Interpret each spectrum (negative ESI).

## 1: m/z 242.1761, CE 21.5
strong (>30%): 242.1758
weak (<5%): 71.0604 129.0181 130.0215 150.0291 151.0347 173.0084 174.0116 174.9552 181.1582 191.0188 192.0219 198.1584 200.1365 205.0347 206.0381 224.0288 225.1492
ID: Ion formula probably C13H24NO3-. This scan alone may not settle the call. The spectrum may be mixed. Retention 1.0 min.

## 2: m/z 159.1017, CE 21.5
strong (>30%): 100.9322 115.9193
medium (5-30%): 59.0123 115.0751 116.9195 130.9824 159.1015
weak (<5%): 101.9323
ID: Reads as inorganic or metal-containing ion. (p = 0.80) The spectrum may be mixed. Retention 1.0 min.

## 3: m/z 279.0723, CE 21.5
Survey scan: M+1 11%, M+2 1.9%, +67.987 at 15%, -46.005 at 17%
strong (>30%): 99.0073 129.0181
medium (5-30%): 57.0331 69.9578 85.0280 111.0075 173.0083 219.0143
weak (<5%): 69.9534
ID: Composition C10H15O9-; not identified further. Retention 1.0 min.

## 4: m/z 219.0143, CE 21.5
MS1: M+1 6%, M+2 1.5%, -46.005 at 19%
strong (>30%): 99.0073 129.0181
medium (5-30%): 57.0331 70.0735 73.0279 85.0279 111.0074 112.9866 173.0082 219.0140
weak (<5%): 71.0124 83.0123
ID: Ion formula probably C7H7O8-. Another ion of the same compound would help confirm this. Retention 1.0 min.

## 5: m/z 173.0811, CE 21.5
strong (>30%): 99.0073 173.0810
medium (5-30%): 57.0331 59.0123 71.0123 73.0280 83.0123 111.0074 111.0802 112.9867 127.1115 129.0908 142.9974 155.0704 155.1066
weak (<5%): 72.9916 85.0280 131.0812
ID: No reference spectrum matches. No formula scored well. Losses from the precursor: CO2 to 129.0908. The spectrum may be mixed. Retention 1.0 min.

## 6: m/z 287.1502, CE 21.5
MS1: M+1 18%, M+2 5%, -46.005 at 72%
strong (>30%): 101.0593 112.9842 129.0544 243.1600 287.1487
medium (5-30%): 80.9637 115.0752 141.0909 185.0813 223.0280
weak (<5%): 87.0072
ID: Composition C14H23O6-; not identified further. Another ion of the same compound would help confirm this. Retention 1.0 min.

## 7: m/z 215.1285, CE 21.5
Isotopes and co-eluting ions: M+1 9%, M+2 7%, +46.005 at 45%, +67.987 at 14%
strong (>30%): 215.1283 [precursor]
medium (5-30%): 153.1274 197.1173 [C11H17O3- (H2O lost)]
weak (<5%): 59.0123 71.0122 71.0486 72.9916 73.0279 99.9243 101.0594 103.0385 115.0386 153.0908 157.0862 [C8H13O3- (C3H6O lost)] 169.0862 [C9H13O3- (C2H6O lost)] 171.1017 [C9H15O3- (C2H4O lost)] 171.1380 [C10H19O2- (CO2 lost)] 197.0808
ID: Ion C11H19O4-, likely [M-H]- of C11H20O4; structure open. (p = 0.72). Retention 1.0 min.

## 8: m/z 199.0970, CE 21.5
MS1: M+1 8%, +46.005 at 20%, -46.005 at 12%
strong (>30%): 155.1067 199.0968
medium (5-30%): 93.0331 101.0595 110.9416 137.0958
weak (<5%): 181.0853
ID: Composition C10H15O4-; not identified further. This scan alone may not settle the call. Retention 1.0 min.

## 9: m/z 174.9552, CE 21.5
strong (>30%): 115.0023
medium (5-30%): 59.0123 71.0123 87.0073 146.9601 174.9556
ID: Reads as inorganic or metal-containing ion. This scan alone may not settle the call. (p = 0.78) The spectrum may be mixed. Retention 1.1 min.

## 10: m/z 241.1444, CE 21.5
strong (>30%): 150.0312 197.1541 [C12H21O2- (CO2 lost)] 199.1333 [C11H19O3- (C2H2O lost)] 241.1435 [precursor]
medium (5-30%): 59.0123 93.0329 101.0593 149.0233 223.0284 223.1337 [C13H19O3- (H2O lost)]
weak (<5%): 125.0594 127.0387 129.0182 141.0907 169.1591 [C11H21O- (C2O3 lost)] 191.0193 197.1174 [C11H17O3- (C2H4O lost)] 223.0752
ID: Ion formula probably C13H21O4-. (p = 0.77) The spectrum may be mixed. Retention 1.1 min.

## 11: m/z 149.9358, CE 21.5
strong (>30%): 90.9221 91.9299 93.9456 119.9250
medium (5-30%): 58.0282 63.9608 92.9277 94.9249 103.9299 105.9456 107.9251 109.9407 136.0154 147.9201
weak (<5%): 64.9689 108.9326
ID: Reads as inorganic or metal-containing ion. (p = 0.80). Retention 1.1 min.

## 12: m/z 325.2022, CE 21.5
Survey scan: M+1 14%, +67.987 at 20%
strong (>30%): 325.2020 [precursor]
medium (5-30%): 69.0657 307.1914 [C18H27O4- (H2O lost)]
weak (<5%): 69.0616 112.9844 145.0283 153.0905 171.1016 211.0968 [C11H15O4-] 225.1131 [C12H17O4-] 235.1705 [C15H23O2- (C3H6O3 lost)] 237.1859 [C15H25O2- (C3H4O3 lost)] 263.1678 263.2014 [C17H27O2- (CH2O3 lost)] 281.1756 [C16H25O4- (C2H4O lost)] 281.2074 289.1808 [C18H25O3- (2 H2O lost)] 307.1589
ID: Ion formula probably C18H29O5-. (p = 0.79). Retention 1.1 min.

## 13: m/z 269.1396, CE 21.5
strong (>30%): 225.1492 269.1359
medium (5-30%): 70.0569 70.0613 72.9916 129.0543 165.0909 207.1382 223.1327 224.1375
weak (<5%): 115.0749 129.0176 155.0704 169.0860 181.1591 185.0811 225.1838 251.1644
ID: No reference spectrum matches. No formula scored well. Losses from the precursor: CO2 to 225.1492. The spectrum may be mixed. Retention 1.1 min.

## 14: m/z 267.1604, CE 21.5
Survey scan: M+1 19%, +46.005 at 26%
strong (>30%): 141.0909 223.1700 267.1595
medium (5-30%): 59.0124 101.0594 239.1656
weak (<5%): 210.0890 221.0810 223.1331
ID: Composition C15H23O4-; not identified further. Retention 1.1 min.

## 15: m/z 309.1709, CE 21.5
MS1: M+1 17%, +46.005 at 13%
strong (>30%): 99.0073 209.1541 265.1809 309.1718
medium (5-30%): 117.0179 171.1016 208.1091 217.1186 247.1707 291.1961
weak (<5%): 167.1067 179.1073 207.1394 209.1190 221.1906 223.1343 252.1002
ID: Composition C17H25O5-; not identified further. Retention 1.1 min.

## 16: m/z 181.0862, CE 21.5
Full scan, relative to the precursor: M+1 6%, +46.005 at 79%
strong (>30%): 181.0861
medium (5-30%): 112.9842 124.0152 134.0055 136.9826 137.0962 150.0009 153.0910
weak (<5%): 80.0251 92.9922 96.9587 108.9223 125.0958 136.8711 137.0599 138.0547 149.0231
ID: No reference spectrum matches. No formula scored well. Losses from the precursor: CO to 153.0910, CO2 to 137.0962. Retention 1.1 min.

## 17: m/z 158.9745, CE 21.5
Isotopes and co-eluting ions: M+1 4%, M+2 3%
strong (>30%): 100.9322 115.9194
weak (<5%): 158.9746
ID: Reads as inorganic or metal-containing ion. (p = 0.80). Retention 1.1 min.

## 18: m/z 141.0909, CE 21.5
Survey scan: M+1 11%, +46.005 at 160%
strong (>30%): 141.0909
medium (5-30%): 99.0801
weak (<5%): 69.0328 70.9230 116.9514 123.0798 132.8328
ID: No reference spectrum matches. No formula scored well. Losses from the precursor: H2O to 123.0798, C2H2O to 99.0801. Retention 1.1 min.

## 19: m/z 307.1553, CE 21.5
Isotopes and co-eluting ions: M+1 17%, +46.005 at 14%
strong (>30%): 112.9842 193.0863 [C11H13O3-] 219.1748 [C15H23O- (C2O4 lost)] 307.1568 [precursor]
medium (5-30%): 68.9942 129.0178 159.1380 [C9H19O2-] 220.1466 [C14H20O2-•] 235.1333 [C14H19O3- (C3H4O2 lost)] 235.1694 [C15H23O2- (C2O3 lost)] 263.1646 [C16H23O3- (CO2 lost)] 289.1810
ID: Composition C17H23O5-; not identified further. (p = 0.94). Retention 1.1 min.

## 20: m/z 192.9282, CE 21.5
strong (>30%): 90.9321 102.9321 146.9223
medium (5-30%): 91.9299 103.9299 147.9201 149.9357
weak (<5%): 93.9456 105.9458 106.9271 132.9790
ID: Reads as inorganic or metal-containing ion. (p = 0.80) The spectrum may be mixed. Retention 1.1 min.

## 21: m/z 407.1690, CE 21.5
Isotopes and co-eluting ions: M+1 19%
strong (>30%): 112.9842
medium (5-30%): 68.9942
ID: Composition C19H26F3O6-; not identified further. Another ion of the same compound would help confirm this. Retention 1.1 min.

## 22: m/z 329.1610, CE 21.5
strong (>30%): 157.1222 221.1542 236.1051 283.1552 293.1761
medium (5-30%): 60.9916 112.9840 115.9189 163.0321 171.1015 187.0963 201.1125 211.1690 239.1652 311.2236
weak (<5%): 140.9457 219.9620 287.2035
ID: Composition C16H25O7-; not identified further. This scan alone may not settle the call. The spectrum may be mixed. Retention 1.1 min.

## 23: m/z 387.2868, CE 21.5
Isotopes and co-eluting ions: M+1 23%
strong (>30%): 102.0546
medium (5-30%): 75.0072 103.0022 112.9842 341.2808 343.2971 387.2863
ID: Ion formula probably C20H39N2O5-. Retention 1.1 min.

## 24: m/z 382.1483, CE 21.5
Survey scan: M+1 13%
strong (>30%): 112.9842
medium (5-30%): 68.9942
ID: Ion formula probably C16H25NNaO8-. Another ion of the same compound would help confirm this. Retention 1.1 min.

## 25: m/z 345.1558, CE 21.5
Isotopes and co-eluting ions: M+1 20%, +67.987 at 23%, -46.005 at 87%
strong (>30%): 131.0701 185.0813 [C9H13O4-] 237.1495 [C14H21O3-]
medium (5-30%): 101.0592 299.1497 [C15H23O6- (CH2O2 lost)]
weak (<5%): 141.0911 [C8H13O2-] 157.1229 [C9H17O2-] 237.1724
ID: Ion formula probably C16H25O8-. (p = 0.77). Retention 1.1 min.

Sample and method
Species: Solanum lycopersicum
MS platform: Thermo Q Exactive Plus Orbitrap
Extract: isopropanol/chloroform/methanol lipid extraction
Strain: Moneymaker
Treatment: hypoxia (48 h waterlogging)
Material: roots
Method: C30 reversed phase, negative mode
Sample: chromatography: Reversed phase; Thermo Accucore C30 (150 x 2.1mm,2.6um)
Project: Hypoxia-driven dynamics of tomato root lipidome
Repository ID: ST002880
